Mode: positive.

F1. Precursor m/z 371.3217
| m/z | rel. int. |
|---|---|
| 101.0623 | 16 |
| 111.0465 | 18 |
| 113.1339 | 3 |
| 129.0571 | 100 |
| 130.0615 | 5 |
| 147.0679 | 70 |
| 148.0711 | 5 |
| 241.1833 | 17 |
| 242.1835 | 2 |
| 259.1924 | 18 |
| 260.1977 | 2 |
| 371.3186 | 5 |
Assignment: Ion formula C22H43O4+; adduct and structure open. A better scan would help confirm this. Much of the strong signal is not assigned to this ion. RT 8.1 min.

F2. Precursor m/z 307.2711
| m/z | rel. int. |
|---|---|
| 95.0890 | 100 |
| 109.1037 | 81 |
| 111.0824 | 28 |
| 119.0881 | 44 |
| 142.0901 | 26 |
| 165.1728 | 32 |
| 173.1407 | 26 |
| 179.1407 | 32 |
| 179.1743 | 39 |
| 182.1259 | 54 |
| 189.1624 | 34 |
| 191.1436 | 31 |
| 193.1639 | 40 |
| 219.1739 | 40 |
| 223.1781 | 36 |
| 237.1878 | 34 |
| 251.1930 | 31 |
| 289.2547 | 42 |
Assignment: No annotation. RT 7.3 min.

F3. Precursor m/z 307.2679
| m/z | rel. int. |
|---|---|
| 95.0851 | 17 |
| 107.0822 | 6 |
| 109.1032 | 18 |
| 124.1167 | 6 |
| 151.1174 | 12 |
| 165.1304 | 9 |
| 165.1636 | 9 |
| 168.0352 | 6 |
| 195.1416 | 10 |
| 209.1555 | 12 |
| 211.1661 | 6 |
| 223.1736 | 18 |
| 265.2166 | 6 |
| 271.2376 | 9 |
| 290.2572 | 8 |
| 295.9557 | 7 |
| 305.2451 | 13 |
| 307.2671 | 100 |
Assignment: Ion formula probably C20H35O2+. RT 7.3 min.

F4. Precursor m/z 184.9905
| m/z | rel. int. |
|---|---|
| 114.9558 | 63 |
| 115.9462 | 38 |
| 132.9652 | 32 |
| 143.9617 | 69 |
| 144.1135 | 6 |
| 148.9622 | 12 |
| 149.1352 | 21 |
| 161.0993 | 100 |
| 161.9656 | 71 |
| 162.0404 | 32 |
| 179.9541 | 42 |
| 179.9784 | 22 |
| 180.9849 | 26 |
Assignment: Likely inorganic or metal-containing ion. A better scan would help confirm this. RT 7.6 min.

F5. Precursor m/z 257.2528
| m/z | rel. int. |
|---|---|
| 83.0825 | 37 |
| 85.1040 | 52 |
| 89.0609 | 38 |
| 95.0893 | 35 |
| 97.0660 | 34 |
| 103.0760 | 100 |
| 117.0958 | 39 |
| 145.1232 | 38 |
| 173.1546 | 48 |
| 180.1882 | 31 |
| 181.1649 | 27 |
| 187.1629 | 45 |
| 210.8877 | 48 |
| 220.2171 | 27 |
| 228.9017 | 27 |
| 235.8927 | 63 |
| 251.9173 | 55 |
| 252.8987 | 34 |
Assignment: No confident match or formula. RT 7.4 min.

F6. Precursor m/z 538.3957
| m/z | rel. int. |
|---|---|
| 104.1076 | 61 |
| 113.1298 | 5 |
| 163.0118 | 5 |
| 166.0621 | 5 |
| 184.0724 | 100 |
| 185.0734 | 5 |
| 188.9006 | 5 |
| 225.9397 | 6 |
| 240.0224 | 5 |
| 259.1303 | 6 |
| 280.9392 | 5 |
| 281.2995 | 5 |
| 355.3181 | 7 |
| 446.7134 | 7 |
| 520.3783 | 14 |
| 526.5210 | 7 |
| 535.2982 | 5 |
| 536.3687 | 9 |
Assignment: A weak lead: LPC 19:0, C27H56NO7P, [M+H]+. RT 7.2 min.

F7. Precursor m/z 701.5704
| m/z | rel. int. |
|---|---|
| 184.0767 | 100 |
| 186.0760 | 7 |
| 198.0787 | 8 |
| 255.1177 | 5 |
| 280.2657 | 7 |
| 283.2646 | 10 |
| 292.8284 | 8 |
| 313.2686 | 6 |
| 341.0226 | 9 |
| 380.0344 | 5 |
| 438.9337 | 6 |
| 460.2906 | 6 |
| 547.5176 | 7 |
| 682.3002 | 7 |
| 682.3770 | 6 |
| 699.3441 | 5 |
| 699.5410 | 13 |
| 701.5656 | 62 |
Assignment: Probably SM 34:2;O2, C39H77N2O6P, as [M+H]+. A better scan would help confirm this. RT 7.9 min.

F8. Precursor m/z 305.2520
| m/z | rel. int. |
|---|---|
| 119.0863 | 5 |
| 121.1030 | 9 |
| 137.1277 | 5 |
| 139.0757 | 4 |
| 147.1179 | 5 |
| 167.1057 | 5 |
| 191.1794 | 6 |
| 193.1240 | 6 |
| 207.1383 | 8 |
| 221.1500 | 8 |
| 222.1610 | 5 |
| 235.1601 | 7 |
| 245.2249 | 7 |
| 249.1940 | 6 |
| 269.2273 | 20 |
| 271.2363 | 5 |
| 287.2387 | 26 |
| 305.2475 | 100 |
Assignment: Losses from the precursor: H2O to 287.2387. A weak lead: FA 20:4, C20H32O2, [M+H]+. RT 7.0 min.

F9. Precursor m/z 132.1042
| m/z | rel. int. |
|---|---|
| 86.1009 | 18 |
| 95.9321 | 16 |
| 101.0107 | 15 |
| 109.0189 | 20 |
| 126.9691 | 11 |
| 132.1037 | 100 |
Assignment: Ion formula probably C6H14NO2+. A better scan would help confirm this. RT 7.1 min.

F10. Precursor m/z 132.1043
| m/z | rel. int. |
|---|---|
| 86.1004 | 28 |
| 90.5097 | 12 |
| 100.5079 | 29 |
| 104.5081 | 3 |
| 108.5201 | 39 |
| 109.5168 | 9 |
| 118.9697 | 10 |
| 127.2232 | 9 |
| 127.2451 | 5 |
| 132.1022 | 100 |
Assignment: Ion formula probably C6H14NO2+. A better scan would help confirm this. RT 7.3 min.

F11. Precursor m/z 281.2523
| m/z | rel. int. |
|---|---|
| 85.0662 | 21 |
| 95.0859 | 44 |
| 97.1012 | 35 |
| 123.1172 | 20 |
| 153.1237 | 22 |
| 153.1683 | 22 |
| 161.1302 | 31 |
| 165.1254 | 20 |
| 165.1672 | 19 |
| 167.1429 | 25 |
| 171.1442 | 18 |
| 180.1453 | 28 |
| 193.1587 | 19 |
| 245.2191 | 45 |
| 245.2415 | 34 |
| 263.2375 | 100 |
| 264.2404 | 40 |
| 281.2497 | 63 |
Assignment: Ion formula probably C18H33O2+. Much of the strong signal is not assigned to this ion. RT 7.1 min.

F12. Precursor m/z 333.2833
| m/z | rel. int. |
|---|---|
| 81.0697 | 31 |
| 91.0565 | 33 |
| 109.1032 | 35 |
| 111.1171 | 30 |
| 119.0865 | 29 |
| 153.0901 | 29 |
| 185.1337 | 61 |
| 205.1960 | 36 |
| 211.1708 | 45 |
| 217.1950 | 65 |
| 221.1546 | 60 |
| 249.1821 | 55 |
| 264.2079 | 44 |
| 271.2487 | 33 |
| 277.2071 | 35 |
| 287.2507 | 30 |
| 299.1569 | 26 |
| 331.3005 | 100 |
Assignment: Ion formula probably C22H37O2+. A better scan would help confirm this. RT 7.4 min.

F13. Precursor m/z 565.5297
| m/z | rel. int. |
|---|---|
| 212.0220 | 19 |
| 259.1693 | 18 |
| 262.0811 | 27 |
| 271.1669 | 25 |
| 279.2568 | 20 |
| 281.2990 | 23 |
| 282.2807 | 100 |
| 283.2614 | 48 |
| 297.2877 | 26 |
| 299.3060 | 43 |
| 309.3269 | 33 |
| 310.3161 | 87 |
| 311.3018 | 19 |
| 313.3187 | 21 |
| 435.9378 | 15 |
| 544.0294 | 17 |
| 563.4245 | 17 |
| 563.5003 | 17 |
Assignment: Ion formula probably C36H69O4+. A better scan would help confirm this. Much of the strong signal is not assigned to this ion. RT 7.5 min.

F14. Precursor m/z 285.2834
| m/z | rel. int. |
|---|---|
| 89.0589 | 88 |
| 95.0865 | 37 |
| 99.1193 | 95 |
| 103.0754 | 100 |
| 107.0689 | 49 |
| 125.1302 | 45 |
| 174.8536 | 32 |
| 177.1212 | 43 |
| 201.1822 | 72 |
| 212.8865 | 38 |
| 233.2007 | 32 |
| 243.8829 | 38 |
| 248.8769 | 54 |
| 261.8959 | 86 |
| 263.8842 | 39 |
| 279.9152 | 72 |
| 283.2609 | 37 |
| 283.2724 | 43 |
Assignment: Unassigned. RT 7.9 min.

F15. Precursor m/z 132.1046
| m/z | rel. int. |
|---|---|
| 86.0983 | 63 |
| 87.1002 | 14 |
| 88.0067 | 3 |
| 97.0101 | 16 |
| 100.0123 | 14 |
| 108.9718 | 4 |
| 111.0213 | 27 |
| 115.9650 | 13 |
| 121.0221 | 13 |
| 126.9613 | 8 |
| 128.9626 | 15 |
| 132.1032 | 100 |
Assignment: Losses from the precursor: CH2O2 to 86.0983. Low-mass fragments fit 86.0983 C5H12N+. Commonly read as 86.0983 (leucine or isoleucine immonium), though other structures fit. RT 7.7 min.

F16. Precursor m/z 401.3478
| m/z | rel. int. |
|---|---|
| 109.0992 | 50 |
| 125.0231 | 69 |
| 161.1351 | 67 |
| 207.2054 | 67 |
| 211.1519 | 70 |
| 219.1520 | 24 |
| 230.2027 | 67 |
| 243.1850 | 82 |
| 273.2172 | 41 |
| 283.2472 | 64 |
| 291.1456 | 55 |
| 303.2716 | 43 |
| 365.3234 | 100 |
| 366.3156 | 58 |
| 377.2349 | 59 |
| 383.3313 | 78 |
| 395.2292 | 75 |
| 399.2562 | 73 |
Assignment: Losses from the precursor: 2 H2O to 365.3234. Ion formula probably C27H45O2+. A better scan would help confirm this. RT 7.9 min.

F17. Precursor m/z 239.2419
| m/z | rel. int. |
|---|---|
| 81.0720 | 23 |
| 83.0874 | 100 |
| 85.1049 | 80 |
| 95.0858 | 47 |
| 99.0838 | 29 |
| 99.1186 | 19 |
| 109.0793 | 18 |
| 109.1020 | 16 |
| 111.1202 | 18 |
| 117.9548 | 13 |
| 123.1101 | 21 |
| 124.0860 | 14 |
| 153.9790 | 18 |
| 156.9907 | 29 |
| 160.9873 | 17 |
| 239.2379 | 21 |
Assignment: No confident match or formula. RT 7.4 min.

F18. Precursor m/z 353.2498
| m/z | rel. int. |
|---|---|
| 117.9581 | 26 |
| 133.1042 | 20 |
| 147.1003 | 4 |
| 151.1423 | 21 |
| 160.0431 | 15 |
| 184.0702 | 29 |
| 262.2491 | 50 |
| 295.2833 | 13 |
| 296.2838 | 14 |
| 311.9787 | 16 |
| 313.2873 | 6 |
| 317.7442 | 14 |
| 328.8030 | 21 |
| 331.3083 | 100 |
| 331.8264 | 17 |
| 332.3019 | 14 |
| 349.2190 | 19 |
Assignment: Ion formula C22H34NaO2+; adduct and structure open. Another ion of the same compound would help confirm this. RT 7.1 min.

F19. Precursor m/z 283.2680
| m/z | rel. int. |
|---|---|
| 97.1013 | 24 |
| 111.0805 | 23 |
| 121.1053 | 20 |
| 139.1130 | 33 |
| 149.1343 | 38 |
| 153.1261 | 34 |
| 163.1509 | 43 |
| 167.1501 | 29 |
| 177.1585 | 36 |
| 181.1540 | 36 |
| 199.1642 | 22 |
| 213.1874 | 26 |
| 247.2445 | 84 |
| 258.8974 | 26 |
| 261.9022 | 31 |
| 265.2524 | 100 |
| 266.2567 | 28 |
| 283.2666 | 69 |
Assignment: Losses from the precursor: 2 H2O to 247.2445. Ion formula C18H35O2+; adduct and structure open. A better scan would help confirm this. RT 7.5 min.

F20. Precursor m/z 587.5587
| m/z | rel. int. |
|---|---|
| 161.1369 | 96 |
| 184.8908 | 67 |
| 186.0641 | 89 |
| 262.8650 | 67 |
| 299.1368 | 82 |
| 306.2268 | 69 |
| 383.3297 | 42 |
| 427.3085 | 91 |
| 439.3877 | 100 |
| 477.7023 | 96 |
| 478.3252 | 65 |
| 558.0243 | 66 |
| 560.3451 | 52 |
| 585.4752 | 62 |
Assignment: Ion formula probably C36H72N2NaO2+. Another ion of the same compound would help confirm this. RT 7.7 min.

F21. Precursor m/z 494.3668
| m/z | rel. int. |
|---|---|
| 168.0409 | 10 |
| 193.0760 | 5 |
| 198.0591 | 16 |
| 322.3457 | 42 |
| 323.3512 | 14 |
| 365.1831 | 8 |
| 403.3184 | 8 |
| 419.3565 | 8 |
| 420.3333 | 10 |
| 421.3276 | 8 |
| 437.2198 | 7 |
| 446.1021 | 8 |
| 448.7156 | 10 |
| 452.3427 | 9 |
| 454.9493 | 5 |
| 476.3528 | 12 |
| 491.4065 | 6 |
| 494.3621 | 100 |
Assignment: Losses from the precursor: H2O to 476.3528. Ion formula probably C25H53NO6P+. A better scan would help confirm this. RT 7.3 min.

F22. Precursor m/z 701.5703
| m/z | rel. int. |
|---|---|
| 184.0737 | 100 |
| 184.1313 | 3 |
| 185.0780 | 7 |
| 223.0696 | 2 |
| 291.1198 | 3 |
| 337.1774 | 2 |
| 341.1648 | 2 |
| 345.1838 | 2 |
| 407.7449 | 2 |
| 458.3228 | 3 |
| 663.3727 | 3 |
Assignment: A weak lead: SM 34:2;O2, C39H77N2O6P, [M+H]+. A better scan would help confirm this. RT 7.5 min.

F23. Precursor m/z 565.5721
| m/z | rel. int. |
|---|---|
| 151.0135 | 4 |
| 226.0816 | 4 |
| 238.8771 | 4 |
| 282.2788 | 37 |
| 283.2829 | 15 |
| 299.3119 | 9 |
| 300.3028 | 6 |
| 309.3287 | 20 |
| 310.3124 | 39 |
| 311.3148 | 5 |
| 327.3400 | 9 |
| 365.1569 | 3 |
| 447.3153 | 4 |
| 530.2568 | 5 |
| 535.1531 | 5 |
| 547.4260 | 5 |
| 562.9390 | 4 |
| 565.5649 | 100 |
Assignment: Ion formula probably C36H73N2O2+. RT 7.8 min.
Ranked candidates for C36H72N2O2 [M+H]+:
- N-[2-(hexadecanoylamino)ethyl]octadecanamide, CCCCCCCCCCCCCCCCCC(=O)NCCNC(=O)CCCCCCCCCCCCCCC: 21%
- N-[4-(hexadecanoylamino)butyl]hexadecanamide, CCCCCCCCCCCCCCCC(=O)NCCCCNC(=O)CCCCCCCCCCCCCCC: 6%
- not listed: 73%

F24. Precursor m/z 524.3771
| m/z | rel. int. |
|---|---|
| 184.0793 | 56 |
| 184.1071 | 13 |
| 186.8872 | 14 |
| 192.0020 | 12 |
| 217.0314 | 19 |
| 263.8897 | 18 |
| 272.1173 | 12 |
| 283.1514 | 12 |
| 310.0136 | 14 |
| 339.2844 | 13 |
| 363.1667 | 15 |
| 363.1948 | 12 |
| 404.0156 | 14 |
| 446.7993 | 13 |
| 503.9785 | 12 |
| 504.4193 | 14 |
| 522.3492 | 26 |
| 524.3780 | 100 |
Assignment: Ion formula probably C26H55NO7P+. Much of the strong signal is not assigned to this ion. RT 7.3 min.

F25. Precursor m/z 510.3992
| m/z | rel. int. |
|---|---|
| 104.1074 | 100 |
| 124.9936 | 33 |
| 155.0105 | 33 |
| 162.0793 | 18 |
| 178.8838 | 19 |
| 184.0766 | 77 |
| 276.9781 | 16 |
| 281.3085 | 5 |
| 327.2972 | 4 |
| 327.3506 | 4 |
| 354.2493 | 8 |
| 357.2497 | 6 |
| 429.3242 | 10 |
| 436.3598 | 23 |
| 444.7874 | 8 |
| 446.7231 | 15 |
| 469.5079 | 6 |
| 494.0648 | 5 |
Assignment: Ion C26H57NO6P+, likely [M+H]+ of C26H56NO6P; structure open. Class: Glycerophospholipids. RT 7.1 min.

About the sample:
Source: Homo sapiens
Mass spectrometer: maXis
Study design: Cultures of human cells and their media were analysed by LC-MS on a maXis instrument.
Preparation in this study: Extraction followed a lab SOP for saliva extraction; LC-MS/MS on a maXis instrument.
Run details: material: cell culture; method: maXis
Title: Human cell cultures
MassIVE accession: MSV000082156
